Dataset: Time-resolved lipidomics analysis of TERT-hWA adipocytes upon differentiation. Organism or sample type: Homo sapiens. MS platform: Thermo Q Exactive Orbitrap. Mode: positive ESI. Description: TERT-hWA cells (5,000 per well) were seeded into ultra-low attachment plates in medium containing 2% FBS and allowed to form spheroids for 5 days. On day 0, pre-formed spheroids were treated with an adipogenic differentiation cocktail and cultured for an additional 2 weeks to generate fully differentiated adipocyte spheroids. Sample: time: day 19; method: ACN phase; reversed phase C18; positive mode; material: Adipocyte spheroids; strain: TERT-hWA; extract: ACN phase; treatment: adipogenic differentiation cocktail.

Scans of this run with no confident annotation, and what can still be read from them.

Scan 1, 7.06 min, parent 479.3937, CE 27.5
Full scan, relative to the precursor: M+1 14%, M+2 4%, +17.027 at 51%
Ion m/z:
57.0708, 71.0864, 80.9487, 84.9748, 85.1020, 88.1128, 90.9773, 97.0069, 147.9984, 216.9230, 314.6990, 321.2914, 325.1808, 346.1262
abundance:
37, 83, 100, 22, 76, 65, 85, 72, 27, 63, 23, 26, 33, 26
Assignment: Best ion formula, uncertain: C29H52NO4+. What was isolated is the M+1 isotope of that ion.

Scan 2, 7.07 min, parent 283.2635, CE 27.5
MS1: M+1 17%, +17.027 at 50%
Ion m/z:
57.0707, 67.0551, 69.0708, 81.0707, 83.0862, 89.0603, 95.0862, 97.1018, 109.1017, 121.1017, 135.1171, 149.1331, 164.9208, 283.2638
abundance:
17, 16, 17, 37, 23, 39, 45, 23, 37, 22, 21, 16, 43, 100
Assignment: Likely formula C18H34O2 ([M+H]+, ion C18H35O2+). (p = 0.78).
Assigned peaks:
  283.2638 = precursor
  149.1331 = C11H17+
  135.1171 = C10H15+
  121.1017 = C9H13+
  109.1017 = C8H13+
  97.1018 = C7H13+
  95.0862 = C7H11+
  83.0862 = C6H11+
  81.0707 = C6H9+
  69.0708 = C5H9+
  67.0551 = C5H7+
  57.0707 = C4H9+

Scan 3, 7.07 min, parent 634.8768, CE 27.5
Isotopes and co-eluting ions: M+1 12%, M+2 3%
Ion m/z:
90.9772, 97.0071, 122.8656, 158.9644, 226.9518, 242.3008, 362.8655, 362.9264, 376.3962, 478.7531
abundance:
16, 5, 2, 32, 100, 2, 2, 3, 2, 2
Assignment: Reads as inorganic or metal-containing ion. (p = 0.80)

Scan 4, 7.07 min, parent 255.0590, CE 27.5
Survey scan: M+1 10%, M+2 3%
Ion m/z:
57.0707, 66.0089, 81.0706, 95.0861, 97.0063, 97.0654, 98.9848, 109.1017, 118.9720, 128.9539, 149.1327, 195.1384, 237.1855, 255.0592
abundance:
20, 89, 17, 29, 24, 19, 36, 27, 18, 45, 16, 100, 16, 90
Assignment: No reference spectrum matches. Formula: undetermined.

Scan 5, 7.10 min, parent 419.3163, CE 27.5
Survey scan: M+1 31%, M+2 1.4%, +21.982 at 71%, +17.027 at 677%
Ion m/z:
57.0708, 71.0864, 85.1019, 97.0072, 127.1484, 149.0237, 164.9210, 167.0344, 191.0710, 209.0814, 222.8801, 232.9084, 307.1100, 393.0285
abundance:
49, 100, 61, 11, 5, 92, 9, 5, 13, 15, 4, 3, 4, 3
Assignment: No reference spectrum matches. Formula: undetermined. Fragments with one fitting formula: 127.1484 C9H19+, 85.1019 C6H13+.

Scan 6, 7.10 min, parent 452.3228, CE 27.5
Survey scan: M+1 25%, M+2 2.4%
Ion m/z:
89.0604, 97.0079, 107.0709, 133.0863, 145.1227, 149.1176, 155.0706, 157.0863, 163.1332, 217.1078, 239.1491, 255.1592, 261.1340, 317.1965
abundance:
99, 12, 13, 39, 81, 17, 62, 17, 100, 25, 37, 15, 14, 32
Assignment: [M+NH4]+ of C22H42O8, probably Bis[2-(2-butoxyethoxy)ethyl] hexandioate, CCCCOCCOCCOC(=O)CCCCC(=O)OCCOCCOCCCC. (p = 0.71).
Chance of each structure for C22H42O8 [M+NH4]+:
  Bis[2-(2-butoxyethoxy)ethyl] hexandioate, CCCCOCCOCCOC(=O)CCCCC(=O)OCCOCCOCCCC: 0.71
  something else: 0.29
Assigned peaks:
  239.1491 = C10H23O6+
  217.1078 = C10H17O5+
  163.1332 = C8H19O3+ (*OCCOCCOCCCC)
  157.0863 = C8H13O3+
  155.0706 = C8H11O3+
  149.1176 = C7H17O3+
  145.1227 = C8H17O2+ (*CCOCCOCCCC)
  133.0863 = C6H13O3+
  107.0709 = C4H11O3+
  89.0604 = C4H9O2+

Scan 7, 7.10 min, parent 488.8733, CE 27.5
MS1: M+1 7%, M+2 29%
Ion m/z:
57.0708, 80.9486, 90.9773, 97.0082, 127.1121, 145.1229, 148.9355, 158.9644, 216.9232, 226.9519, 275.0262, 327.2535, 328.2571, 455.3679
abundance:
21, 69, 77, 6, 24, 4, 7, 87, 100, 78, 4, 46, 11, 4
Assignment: Reads as inorganic or metal-containing ion. (p = 0.80)

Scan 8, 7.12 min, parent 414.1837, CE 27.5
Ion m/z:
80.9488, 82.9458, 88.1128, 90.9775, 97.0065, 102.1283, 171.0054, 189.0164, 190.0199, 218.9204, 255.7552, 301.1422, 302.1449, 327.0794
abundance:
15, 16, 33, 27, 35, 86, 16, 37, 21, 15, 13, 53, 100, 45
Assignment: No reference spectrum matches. Formula: undetermined. Fragments with one fitting formula: 102.1283 C6H16N+, 88.1128 C5H14N+. The spectrum may be mixed.

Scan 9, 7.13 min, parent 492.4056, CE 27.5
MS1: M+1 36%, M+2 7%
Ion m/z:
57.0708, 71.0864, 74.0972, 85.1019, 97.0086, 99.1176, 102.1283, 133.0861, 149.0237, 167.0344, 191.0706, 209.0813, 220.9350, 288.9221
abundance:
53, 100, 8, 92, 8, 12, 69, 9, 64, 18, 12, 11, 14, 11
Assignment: Best ion formula, uncertain: C30H54NO4+. (p = 0.72).
Assigned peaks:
  209.0813 = C11H13O4+
  191.0706 = C11H11O3+
  167.0344 = C8H7O4+
  149.0237 = C8H5O3+
  99.1176 = C7H15+
  85.1019 = C6H13+
  71.0864 = C5H11+
  57.0708 = C4H9+

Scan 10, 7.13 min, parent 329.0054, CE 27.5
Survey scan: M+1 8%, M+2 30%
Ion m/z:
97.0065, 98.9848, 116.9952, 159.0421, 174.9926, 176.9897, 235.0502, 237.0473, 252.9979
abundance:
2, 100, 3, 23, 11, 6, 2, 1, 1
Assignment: Best ion formula, uncertain: C9H19Cl3O4P+. What was isolated is the M+2 isotope of that ion.

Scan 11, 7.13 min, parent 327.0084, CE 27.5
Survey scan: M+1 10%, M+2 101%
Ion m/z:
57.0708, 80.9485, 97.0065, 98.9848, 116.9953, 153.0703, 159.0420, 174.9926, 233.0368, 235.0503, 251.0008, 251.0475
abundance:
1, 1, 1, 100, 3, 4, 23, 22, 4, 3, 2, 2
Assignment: Best ion formula, uncertain: C9H19Cl3O4P+.

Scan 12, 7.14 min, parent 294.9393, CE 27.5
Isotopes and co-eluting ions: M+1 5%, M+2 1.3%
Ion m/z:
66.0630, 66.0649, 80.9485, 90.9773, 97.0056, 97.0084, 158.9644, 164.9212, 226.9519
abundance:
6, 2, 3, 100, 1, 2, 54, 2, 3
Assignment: Reads as inorganic or metal-containing ion. (p = 0.80)

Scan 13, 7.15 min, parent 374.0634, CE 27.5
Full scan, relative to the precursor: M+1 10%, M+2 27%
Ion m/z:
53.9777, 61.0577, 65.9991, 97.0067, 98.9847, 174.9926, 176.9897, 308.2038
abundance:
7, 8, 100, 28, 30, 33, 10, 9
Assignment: Reads as inorganic or metal-containing ion. A better scan would help confirm this. (p = 0.78)

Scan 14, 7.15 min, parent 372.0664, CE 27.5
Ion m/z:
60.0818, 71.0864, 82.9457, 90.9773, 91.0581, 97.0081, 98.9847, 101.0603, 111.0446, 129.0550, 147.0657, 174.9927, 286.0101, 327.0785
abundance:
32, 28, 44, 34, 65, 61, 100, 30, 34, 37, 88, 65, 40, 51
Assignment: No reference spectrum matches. Formula: undetermined. Fragments with one fitting formula: 147.0657 C6H11O4+, 129.0550 C6H9O3+, 111.0446 C6H7O2+, 101.0603 C5H9O2+. The spectrum may be mixed.

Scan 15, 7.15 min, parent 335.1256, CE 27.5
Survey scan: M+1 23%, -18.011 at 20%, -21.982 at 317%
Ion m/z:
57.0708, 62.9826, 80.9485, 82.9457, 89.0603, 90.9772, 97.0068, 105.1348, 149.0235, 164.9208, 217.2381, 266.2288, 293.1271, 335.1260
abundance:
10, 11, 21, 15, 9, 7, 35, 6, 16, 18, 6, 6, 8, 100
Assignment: The ion is C19H20NaO4+. This ion alone may not settle the call.

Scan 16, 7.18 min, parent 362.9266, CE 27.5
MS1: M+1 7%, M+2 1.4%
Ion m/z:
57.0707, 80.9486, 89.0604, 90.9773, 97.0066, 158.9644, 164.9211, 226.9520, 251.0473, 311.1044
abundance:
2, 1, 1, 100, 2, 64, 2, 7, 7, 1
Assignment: Probably not a sample metabolite as such: salt cluster ion, C5H5O10Na6+. (p = 0.94)

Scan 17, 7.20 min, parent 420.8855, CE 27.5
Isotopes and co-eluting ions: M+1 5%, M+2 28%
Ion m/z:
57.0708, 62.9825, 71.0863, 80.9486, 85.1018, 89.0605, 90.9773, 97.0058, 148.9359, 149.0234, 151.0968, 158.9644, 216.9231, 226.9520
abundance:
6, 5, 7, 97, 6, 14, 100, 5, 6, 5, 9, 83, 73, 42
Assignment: Reads as inorganic or metal-containing ion. (p = 0.80)

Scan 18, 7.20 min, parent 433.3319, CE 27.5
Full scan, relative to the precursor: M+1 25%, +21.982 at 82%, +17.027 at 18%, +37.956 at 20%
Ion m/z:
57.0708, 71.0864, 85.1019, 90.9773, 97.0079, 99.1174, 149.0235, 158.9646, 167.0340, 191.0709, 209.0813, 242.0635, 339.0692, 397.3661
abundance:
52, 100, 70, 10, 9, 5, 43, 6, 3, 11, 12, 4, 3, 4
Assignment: Likely formula C27H44O4 ([M+H]+, ion C27H45O4+). (p = 0.89).
Chance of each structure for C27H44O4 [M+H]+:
  CC(C)CCCCCCCOC(=O)c1ccccc1C(=O)OCCCCCCC(C)C: 0.14
  2-O-decyl 1-O-nonyl benzene-1,2-dicarboxylate, CCCCCCCCCCOC(=O)c1ccccc1C(=O)OCCCCCCCCC: 0.09
  something else: 0.77
Assigned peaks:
  209.0813 = C11H13O4+
  191.0709 = C11H11O3+
  149.0235 = C8H5O3+
  99.1174 = C7H15+
  85.1019 = C6H13+
  71.0864 = C5H11+
  57.0708 = C4H9+

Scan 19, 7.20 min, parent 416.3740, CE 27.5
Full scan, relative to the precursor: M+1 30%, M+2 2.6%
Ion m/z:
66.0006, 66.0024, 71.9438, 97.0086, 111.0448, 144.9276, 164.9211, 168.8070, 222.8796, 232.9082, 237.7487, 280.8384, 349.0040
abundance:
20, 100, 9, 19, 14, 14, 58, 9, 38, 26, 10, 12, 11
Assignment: Best ion formula, uncertain: C24H50NO4+. A better scan would help confirm this. Some main peaks are unassigned, so the spectrum may be mixed.

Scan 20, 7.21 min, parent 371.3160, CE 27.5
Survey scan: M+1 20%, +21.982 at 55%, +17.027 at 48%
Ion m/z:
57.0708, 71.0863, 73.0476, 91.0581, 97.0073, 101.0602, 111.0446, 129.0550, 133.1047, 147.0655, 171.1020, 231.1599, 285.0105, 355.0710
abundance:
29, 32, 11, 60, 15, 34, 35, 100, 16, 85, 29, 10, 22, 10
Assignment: Tentatively Di(2-ethylhexyl) adipate, CCCCC(CC)COC(=O)CCCCC(=O)OCC(CC)CCCC (C22H42O4, [M+H]+). (p = 0.66).
Chance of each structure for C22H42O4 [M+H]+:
  Di(2-ethylhexyl) adipate, CCCCC(CC)COC(=O)CCCCC(=O)OCC(CC)CCCC: 0.66
  Dioctyl adipate, CCCCCCCCOC(=O)CCCCC(=O)OCCCCCCCC: 0.08
  something else: 0.26
Assigned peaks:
  231.1599 = C12H23O4+
  171.1020 = C9H15O3+
  147.0655 = C6H11O4+
  129.0550 = C6H9O3+
  111.0446 = C6H7O2+
  101.0602 = C5H9O2+
  71.0863 = C5H11+
  57.0708 = C4H9+

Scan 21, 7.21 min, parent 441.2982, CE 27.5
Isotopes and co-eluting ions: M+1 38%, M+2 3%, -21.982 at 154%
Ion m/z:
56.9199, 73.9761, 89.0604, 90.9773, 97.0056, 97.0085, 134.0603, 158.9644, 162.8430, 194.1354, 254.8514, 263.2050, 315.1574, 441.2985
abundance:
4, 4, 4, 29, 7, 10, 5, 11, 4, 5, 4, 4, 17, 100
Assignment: The ion is C26H42NaO4+.

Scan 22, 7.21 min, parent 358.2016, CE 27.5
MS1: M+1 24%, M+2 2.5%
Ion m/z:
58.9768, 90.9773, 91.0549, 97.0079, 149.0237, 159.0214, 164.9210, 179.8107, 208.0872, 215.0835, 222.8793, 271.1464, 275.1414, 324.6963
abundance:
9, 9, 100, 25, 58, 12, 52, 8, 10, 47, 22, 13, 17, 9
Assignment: Best ion formula, uncertain: C21H28NO4+. The call may need more than this one scan.

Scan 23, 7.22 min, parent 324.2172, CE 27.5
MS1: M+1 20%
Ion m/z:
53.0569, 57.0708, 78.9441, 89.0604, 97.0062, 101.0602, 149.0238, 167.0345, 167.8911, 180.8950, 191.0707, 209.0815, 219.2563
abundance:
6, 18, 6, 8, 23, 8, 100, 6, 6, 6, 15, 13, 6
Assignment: Likely formula C18H26O4 ([M+NH4]+, ion C18H30NO4+). (p = 0.73).
Chance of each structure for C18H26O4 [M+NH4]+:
  2-O-heptyl 1-O-propyl benzene-1,2-dicarboxylate, CCCCCCCOC(=O)c1ccccc1C(=O)OCCC: 0.16
  CCCOC(=O)c1ccccc1C(=O)OC(C(C)C)C(C)C: 0.06
  4-O-heptyl 1-O-propyl benzene-1,4-dicarboxylate, CCCCCCCOC(=O)c1ccc(C(=O)OCCC)cc1: 0.05
  3-O-heptyl 1-O-propyl benzene-1,3-dicarboxylate, CCCCCCCOC(=O)c1cccc(C(=O)OCCC)c1: 0.03
  something else: 0.70
Assigned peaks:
  209.0815 = C11H13O4+
  167.0345 = C8H7O4+
  149.0238 = C8H5O3+
  101.0602 = C5H9O2+
  57.0708 = C4H9+

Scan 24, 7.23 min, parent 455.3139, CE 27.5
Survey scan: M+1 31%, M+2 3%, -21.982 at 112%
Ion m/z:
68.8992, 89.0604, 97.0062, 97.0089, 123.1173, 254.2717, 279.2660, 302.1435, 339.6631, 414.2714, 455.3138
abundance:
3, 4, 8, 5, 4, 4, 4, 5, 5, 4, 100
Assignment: The ion is C27H44NaO4+. A better scan would help confirm this.

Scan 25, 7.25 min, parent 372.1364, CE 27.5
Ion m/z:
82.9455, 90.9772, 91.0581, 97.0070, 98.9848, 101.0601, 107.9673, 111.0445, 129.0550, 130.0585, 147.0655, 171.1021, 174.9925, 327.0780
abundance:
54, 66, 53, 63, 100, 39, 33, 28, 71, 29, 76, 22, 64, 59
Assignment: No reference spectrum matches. Formula: undetermined. Losses from the precursor: C2H7N to 327.0780. Fragments with one fitting formula: 171.1021 C9H15O3+, 147.0655 C6H11O4+, 129.0550 C6H9O3+, 111.0445 C6H7O2+, 101.0601 C5H9O2+. The spectrum may be mixed.

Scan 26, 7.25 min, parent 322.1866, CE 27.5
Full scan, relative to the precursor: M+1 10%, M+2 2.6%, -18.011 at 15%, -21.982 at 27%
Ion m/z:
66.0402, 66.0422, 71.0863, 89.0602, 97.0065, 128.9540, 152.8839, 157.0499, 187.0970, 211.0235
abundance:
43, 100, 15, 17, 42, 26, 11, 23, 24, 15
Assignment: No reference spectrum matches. Formula: undetermined. Fragments with one fitting formula: 89.0602 C4H9O2+. Possible markers: 89.0602 (polyethylene glycol unit).

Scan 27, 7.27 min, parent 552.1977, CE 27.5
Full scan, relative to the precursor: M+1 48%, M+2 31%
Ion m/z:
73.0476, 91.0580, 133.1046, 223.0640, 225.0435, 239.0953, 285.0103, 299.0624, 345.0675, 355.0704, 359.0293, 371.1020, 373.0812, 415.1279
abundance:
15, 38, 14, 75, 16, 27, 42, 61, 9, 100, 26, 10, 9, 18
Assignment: Reads as siloxane background ion. (p = 0.95)

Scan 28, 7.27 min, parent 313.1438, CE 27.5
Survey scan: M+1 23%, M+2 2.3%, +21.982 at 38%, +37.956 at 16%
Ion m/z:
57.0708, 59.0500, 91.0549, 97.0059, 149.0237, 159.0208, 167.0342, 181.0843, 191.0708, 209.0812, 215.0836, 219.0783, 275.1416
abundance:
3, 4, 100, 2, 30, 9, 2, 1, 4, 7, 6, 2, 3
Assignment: [M+H]+ of C19H20O4; probably Benzyl butyl phthalate, CCCCOC(=O)c1ccccc1C(=O)OCc1ccccc1 or a near isomer. (p = 0.83).
Chance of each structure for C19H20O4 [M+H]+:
  Benzyl butyl phthalate, CCCCOC(=O)c1ccccc1C(=O)OCc1ccccc1: 0.83
  something else: 0.17
Assigned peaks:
  209.0812 = C11H13O4+
  149.0237 = C8H5O3+
  91.0549 = C7H7+

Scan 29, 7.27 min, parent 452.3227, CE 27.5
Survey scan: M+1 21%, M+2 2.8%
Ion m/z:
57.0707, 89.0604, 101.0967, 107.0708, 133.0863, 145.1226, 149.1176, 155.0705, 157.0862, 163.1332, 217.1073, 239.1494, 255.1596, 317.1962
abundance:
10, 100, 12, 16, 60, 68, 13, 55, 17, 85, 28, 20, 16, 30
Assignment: [M+NH4]+ of C22H42O8, probably Bis[2-(2-butoxyethoxy)ethyl] hexandioate, CCCCOCCOCCOC(=O)CCCCC(=O)OCCOCCOCCCC. (p = 0.72).
Chance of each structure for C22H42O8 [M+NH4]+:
  Bis[2-(2-butoxyethoxy)ethyl] hexandioate, CCCCOCCOCCOC(=O)CCCCC(=O)OCCOCCOCCCC: 0.72
  something else: 0.28
Assigned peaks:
  239.1494 = C10H23O6+
  217.1073 = C10H17O5+
  163.1332 = C8H19O3+ (*OCCOCCOCCCC)
  157.0862 = C8H13O3+
  155.0705 = C8H11O3+
  149.1176 = C7H17O3+
  145.1226 = C8H17O2+ (*CCOCCOCCCC)
  133.0863 = C6H13O3+
  107.0708 = C4H11O3+
  101.0967 = C6H13O+ (*CCOCCCC)
  89.0604 = C4H9O2+
  57.0707 = C4H9+ (*CCCC)
